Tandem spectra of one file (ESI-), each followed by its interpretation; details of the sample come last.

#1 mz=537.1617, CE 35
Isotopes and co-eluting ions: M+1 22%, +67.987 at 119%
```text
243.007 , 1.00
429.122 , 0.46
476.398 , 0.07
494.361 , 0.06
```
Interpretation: Tentative composition C25H29O13-. This scan alone may not settle the call. RT = 54.0 min

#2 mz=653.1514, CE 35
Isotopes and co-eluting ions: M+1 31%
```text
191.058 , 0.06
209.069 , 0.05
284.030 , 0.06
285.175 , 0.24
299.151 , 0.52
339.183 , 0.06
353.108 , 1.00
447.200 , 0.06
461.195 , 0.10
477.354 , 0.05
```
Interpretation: Tentative composition C32H29O15-. This scan alone may not settle the call. RT = 54.0 min

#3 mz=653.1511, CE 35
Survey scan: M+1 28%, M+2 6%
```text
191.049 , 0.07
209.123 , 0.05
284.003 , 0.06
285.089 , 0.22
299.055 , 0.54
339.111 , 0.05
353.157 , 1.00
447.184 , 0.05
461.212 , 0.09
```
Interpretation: Tentative composition C32H29O15-. This scan alone may not settle the call. RT = 54.0 min

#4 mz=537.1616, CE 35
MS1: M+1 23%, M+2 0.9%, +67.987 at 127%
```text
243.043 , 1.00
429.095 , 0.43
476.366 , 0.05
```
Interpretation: Tentative composition C25H29O13-. This scan alone may not settle the call. RT = 54.1 min

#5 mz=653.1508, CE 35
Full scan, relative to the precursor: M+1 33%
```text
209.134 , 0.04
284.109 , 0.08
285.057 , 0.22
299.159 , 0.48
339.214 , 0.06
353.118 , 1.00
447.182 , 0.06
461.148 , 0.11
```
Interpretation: Tentative composition C32H29O15-. This scan alone may not settle the call. Confidence 0.70. RT = 54.1 min.
Assigned peaks: 209.134 = C16H17-; 353.118 = C24H17O3-

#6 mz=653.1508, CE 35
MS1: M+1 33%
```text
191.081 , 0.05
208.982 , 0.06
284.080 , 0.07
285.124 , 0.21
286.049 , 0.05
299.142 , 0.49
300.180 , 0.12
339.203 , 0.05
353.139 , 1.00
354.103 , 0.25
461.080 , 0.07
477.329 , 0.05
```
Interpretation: Tentative composition C32H29O15-. This scan alone may not settle the call. RT = 54.1 min

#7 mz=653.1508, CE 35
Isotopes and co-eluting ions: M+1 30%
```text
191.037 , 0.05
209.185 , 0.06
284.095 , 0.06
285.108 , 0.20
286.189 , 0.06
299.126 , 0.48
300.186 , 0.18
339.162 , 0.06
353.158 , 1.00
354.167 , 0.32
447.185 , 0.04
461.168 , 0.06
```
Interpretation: Tentative composition C32H28F3N4O4S2-. This scan alone may not settle the call. Confidence 0.73. RT = 54.2 min.
Structure candidates for C32H29F3N4O4S2 [M-H]-, most likely first: CCCCc1nn(-c2ccccc2C(F)(F)F)c(=O)n1Cc1ccc(-c2ccccc2S(=O)(=O)NC(=O)c2sccc2C)cc1 (0.11); CCCCc1nn(-c2ccccc2C(F)(F)F)c(=O)n1Cc1ccc(-c2ccccc2S(=O)(=O)NC(=O)c2ccc(C)s2)cc1 (0.08); something else (0.81)

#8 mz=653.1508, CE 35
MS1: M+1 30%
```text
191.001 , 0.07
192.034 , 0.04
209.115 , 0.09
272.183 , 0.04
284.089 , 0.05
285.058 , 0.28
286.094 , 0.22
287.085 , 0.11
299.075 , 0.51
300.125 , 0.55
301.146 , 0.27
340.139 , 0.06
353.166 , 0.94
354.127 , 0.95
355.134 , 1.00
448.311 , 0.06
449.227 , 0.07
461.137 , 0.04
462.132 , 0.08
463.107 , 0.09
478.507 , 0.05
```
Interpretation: Tentative composition C32H28F3N4O4S2-. This scan alone may not settle the call. Confidence 0.73. RT = 54.2 min.
Assigned peaks: 191.001 = C7H8FOS2-; 192.034 = C6H10NO4S-
Structure candidates for C32H29F3N4O4S2 [M-H]-, most likely first: CCCCc1nn(-c2ccccc2C(F)(F)F)c(=O)n1Cc1ccc(-c2ccccc2S(=O)(=O)NC(=O)c2sccc2C)cc1 (0.11); CCCCc1nn(-c2ccccc2C(F)(F)F)c(=O)n1Cc1ccc(-c2ccccc2S(=O)(=O)NC(=O)c2ccc(C)s2)cc1 (0.08); something else (0.81)

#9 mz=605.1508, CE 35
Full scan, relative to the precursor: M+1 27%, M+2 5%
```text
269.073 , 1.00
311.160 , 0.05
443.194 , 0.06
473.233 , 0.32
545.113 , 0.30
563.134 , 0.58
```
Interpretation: Tentative composition C28H29O15-. This scan alone may not settle the call. Some main peaks are unassigned, so the spectrum may be mixed. RT = 54.3 min

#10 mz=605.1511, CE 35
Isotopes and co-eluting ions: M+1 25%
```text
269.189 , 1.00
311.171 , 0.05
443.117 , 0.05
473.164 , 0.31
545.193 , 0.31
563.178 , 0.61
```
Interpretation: Tentative composition C28H29O15-. This scan alone may not settle the call. Some main peaks are unassigned, so the spectrum may be mixed. RT = 54.3 min

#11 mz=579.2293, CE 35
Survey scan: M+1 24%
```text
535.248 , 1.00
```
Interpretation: Tentative composition C25H39O15-. RT = 54.4 min

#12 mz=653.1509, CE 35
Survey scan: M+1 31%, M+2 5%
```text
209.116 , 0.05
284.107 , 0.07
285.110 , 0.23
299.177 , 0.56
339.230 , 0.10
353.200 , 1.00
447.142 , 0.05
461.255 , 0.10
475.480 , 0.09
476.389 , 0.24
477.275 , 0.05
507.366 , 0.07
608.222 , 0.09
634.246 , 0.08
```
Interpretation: Tentative composition C32H28F3N4O4S2-. RT = 54.5 min

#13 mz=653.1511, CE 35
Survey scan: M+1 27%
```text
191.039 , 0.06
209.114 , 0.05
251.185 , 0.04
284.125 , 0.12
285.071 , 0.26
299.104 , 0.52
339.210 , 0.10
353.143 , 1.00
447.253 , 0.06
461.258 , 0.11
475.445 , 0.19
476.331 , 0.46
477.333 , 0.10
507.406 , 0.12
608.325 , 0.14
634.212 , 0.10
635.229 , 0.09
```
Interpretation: Tentative composition C32H28F3N4O4S2-. This scan alone may not settle the call. Confidence 0.73. RT = 54.5 min.
Assigned peaks: 209.114 = C8H18FN2OS-
Structure candidates for C32H29F3N4O4S2 [M-H]-, most likely first: CCCCc1nn(-c2ccccc2C(F)(F)F)c(=O)n1Cc1ccc(-c2ccccc2S(=O)(=O)NC(=O)c2sccc2C)cc1 (0.19); CCCCc1nn(-c2ccccc2C(F)(F)F)c(=O)n1Cc1ccc(-c2ccccc2S(=O)(=O)NC(=O)c2ccc(C)s2)cc1 (0.06); something else (0.75)

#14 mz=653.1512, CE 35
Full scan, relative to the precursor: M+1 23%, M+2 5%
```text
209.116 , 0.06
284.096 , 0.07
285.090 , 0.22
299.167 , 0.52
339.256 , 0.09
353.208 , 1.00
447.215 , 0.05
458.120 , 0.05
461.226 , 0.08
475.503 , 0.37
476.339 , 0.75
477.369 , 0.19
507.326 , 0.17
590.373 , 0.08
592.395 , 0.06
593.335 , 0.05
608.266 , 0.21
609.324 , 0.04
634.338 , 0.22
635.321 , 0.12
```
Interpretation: Tentative composition C32H28F3N4O4S2-. Some main peaks are unassigned, so the spectrum may be mixed. RT = 54.5 min

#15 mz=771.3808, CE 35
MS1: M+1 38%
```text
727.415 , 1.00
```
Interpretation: Tentative composition C38H59O16-. This scan alone may not settle the call. Some main peaks are unassigned, so the spectrum may be mixed. RT = 54.6 min

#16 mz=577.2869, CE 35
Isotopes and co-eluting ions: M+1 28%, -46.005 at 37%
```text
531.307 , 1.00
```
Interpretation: Composition C27H45O13-; not identified further. This scan alone may not settle the call. Some main peaks are unassigned, so the spectrum may be mixed. RT = 54.6 min

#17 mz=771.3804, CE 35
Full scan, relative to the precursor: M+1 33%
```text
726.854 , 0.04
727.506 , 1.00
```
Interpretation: Tentative composition C38H59O16-. This scan alone may not settle the call. Some main peaks are unassigned, so the spectrum may be mixed. RT = 54.6 min

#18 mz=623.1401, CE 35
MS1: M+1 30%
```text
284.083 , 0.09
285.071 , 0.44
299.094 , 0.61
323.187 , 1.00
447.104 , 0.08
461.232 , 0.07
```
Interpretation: Tentative composition C31H27O14-. This scan alone may not settle the call. RT = 54.7 min

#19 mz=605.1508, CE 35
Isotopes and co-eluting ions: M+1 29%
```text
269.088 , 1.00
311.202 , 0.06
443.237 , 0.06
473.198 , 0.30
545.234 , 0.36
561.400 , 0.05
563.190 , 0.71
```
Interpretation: Tentative composition C28H29O15-. This scan alone may not settle the call. Some main peaks are unassigned, so the spectrum may be mixed. RT = 54.7 min

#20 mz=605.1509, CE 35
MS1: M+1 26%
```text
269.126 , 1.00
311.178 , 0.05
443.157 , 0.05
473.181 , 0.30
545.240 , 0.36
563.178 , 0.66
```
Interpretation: Tentative composition C28H29O15-. This scan alone may not settle the call. RT = 54.7 min

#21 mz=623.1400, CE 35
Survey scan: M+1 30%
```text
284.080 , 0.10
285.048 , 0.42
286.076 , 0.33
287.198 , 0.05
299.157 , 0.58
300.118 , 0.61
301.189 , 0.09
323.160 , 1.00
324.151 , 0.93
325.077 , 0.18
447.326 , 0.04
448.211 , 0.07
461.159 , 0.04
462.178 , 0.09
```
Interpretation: Tentative composition C31H27O14-. This scan alone may not settle the call. RT = 54.8 min

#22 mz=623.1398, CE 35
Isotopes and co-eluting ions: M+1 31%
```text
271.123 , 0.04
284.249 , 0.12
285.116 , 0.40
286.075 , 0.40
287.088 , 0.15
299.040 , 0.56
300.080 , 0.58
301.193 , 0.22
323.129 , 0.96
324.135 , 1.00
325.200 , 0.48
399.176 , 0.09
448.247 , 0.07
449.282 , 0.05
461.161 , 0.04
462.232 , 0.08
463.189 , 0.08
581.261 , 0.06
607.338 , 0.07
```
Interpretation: Tentative composition C31H27O14-. Confidence 0.85. RT = 54.8 min.
Assigned peaks: 299.040 = C12H11O9-; 300.080 = C20H12O3-•; 323.129 = C20H19O4-; 324.135 = C20H20O4-•; 461.161 = C27H25O7-

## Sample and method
Listed for the study as a whole: Petroselinum crispum, blank sample
Mass spectrometer: LTQ-FT (Thermo Fisher Scientific)
Sample: treatment: greenhouse grown, 15N labeled; tissue: shoot; organism: Petroselinum crispum
Project: LC-MS analysis of parsley
